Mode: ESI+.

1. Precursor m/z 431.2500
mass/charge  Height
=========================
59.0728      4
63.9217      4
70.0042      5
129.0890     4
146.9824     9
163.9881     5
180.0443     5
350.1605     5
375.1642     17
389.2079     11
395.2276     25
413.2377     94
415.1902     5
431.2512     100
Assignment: Composition C28H32FN2O+; not identified further. A better scan would help confirm this. RT = 342 s.
Fragment ions: 413.2377: C28H30FN2+ (loss of H2O); 431.2512: C28H32FN2O+ (precursor)

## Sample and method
Organism: Mus musculus
Mass spectrometer: Q Exactive
Run details: method: reverse phase C18, positive ESI, Q Exactive; material: caecum; extract: methanol-water (1:1)
Data set: ABX 3D Mouse Plates 1-16
Tags: 3DMouse
